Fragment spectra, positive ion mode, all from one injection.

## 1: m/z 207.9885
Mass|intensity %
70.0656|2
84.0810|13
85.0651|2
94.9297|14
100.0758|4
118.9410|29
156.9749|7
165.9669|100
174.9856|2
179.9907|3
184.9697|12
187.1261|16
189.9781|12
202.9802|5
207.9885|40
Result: Neutral losses: H2O to 189.9781. Formula: undetermined. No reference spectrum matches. Eluted at 0.6 min.

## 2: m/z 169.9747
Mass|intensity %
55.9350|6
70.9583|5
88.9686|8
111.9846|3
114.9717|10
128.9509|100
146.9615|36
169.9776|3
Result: Reads as inorganic or metal-containing ion. Eluted at 6.8 min.

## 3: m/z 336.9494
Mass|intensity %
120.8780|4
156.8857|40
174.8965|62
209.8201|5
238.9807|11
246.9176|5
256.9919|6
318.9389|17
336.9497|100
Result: Reads as inorganic or metal-containing ion. Eluted at 0.8 min.

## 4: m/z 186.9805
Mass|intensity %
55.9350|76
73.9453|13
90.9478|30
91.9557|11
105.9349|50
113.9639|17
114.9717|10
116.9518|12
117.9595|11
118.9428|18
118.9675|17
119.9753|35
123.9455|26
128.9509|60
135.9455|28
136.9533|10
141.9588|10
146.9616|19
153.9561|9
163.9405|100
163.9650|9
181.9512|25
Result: Reads as inorganic or metal-containing ion. Eluted at 14.3 min.

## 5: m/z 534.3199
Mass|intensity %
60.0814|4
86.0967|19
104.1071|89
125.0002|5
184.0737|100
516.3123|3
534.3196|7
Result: Probably PC 18:2, C26H48NO8P, as [M+H]+. Eluted at 9.6 min.
Assigned peaks: m/z 60.0814 C3H10N+; m/z 86.0967 C5H12N+; m/z 104.1071 C5H14NO+; m/z 125.0002 C2H6O4P+; m/z 184.0737 C5H15NO4P+; m/z 534.3196 C26H49NO8P+ precursor

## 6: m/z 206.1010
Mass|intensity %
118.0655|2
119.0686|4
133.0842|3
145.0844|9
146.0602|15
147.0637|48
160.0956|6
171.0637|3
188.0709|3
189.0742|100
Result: Probably not a sample metabolite as such: magnesium adduct ion, MgC8H17NO2Na+. Eluted at 1.6 min.

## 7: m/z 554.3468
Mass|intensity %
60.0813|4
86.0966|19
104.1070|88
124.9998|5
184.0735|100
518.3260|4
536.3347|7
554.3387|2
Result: A weak lead: PC 18:0;O, C26H52NO9P, [M+H]+. Eluted at 7.9 min.
Assigned peaks: m/z 60.0813 C3H10N+; m/z 86.0966 C5H12N+; m/z 104.1070 C5H14NO+; m/z 124.9998 C2H6O4P+; m/z 184.0735 C5H15NO4P+; m/z 536.3347 C26H51NO8P+

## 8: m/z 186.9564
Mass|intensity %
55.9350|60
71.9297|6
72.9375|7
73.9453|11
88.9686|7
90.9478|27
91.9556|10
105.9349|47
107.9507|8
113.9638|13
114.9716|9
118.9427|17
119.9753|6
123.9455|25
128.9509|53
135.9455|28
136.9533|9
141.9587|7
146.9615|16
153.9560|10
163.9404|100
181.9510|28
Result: Reads as inorganic or metal-containing ion. Eluted at 15.0 min.

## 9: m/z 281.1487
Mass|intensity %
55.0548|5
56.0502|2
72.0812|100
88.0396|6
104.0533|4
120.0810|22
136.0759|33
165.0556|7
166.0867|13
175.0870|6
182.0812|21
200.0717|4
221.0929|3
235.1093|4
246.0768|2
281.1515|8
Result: [M+H]+ of C14H20N2O4; probably Val-Tyr, CC(C)C(N)C(=O)NC(Cc1ccc(O)cc1)C(=O)O or a near isomer. Eluted at 1.1 min.
Structure candidates for C14H20N2O4 [M+H]+, most likely first: Val-Tyr, CC(C)C(N)C(=O)NC(Cc1ccc(O)cc1)C(=O)O 0.85; other 0.15
Assigned peaks: m/z 55.0548 C4H7+; m/z 72.0812 C4H10N+; m/z 88.0396 C3H6NO2+; m/z 120.0810 C8H10N+; m/z 136.0759 C8H10NO+; m/z 165.0556 C9H9O3+; m/z 166.0867 C9H12NO2+; m/z 175.0870 C10H11N2O+; m/z 182.0812 C9H12NO3+; m/z 200.0717 C12H10NO2+; m/z 281.1515 C14H21N2O4+ precursor

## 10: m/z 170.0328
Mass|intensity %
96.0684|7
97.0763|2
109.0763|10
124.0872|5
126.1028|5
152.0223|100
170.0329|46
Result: Likely Creatine, CN(CC(=O)O)C(=N)N (C4H9N3O2, [M+K]+). Another ion of the same compound would help confirm this. Eluted at 0.6 min.
Assigned peaks: m/z 152.0223 C4H7KN3O+; m/z 170.0329 C4H9KN3O2+ precursor

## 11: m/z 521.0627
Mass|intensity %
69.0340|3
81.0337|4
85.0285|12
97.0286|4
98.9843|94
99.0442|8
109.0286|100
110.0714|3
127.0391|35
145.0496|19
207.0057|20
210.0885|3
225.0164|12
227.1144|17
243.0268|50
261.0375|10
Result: Fragments with one fitting formula: 145.0496 C6H9O4+, 127.0391 C6H7O3+, 109.0286 C6H5O2+, 99.0442 C5H7O2+, 85.0285 C4H5O2+. Formula: undetermined. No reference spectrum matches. Eluted at 0.8 min.

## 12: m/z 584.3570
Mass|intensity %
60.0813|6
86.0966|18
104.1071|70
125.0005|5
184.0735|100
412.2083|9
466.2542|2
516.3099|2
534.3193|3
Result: Fragments with one fitting formula: 104.1071 C5H14NO+, 86.0966 C5H12N+, 60.0813 C3H10N+. Possible markers: 104.1071 (choline). Formula: undetermined. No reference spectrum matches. Eluted at 7.5 min.

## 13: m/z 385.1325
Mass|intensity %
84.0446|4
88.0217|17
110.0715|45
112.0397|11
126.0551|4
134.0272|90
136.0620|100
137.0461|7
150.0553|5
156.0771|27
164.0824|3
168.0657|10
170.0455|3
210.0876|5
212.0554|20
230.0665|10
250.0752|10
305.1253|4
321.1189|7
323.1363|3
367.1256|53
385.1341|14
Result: Fragments with one fitting formula: 168.0657 C8H10NO3+, 156.0771 C6H10N3O2+, 137.0461 C5H5N4O+, 136.0620 C5H6N5+, 112.0397 C5H6NO2+, 110.0715 C5H8N3+. Possible markers: 136.0620 (protonated adenine), 110.0715 (histidine immonium). Formula: undetermined. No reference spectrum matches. Eluted at 0.9 min.

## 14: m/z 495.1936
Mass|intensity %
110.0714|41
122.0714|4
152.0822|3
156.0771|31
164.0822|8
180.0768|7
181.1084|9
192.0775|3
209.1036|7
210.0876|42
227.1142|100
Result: Fragments with one fitting formula: 156.0771 C6H10N3O2+, 110.0714 C5H8N3+. Possible markers: 110.0714 (histidine immonium). Candidate ion formulas, none certain: C18H31N4O12+ 0.26. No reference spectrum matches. Eluted at 0.7 min.

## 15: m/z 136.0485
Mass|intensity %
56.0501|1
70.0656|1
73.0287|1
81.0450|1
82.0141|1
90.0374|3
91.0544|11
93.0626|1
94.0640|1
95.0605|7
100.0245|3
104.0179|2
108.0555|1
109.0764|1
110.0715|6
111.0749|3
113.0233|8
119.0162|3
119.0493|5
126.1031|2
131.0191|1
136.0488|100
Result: Fragments with one fitting formula: 108.0555 C5H6N3+, 81.0450 C4H5N2+, 73.0287 C3H5O2+, 56.0501 C3H6N+. Formula: undetermined. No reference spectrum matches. Eluted at 0.7 min.

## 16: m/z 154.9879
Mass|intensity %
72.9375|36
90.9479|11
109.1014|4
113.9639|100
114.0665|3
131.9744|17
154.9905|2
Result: Reads as inorganic or metal-containing ion. Eluted at 6.8 min.

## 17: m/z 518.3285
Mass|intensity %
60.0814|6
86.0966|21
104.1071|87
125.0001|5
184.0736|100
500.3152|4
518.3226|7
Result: Fragments with one fitting formula: 104.1071 C5H14NO+, 86.0966 C5H12N+, 60.0814 C3H10N+. Possible markers: 104.1071 (choline). Candidate ion formulas, none certain: C33H44NO4+ 0.35. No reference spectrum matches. Eluted at 9.4 min.

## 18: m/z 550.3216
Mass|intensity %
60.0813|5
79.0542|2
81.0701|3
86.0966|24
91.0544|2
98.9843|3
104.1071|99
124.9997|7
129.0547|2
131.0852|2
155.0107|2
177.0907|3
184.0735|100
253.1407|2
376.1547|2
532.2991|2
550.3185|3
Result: Fragments with one fitting formula: 104.1071 C5H14NO+, 86.0966 C5H12N+, 60.0813 C3H10N+. Possible markers: 104.1071 (choline). Formula: undetermined. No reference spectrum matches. Eluted at 8.0 min.

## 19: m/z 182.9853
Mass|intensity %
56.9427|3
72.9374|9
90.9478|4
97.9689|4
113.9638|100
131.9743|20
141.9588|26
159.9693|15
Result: Reads as inorganic or metal-containing ion. Eluted at 15.0 min.

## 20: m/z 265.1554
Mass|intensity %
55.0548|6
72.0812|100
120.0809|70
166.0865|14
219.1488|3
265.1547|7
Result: [M+H]+ of C14H20N2O3; probably Valylphenylalanine, CC(C)C(N)C(=O)NC(Cc1ccccc1)C(=O)O or a near isomer. Eluted at 1.5 min.
Structure candidates for C14H20N2O3 [M+H]+, most likely first: Valylphenylalanine, CC(C)C(N)C(=O)NC(Cc1ccccc1)C(=O)O 0.76; other 0.24
Assigned peaks: m/z 55.0548 C4H7+; m/z 72.0812 C4H10N+; m/z 120.0809 C8H10N+; m/z 166.0865 C9H12NO2+; m/z 265.1547 C14H21N2O3+ precursor

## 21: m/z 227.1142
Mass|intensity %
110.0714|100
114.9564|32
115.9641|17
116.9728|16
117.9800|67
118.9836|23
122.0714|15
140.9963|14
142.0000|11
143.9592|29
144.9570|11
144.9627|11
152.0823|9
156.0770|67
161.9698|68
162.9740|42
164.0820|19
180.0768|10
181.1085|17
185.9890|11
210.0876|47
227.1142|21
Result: Likely Carnosine, NCCC(=O)NC(Cc1cnc[nH]1)C(=O)O (C9H14N4O3, [M+H]+). Some main peaks are unassigned, so the spectrum may be mixed. Eluted at 14.1 min.

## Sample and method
Instrument: Q Exactive
Extract: methanol-water 1:1
Method: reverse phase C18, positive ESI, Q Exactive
Material: Beef
Study: Burger ingredients common human diet
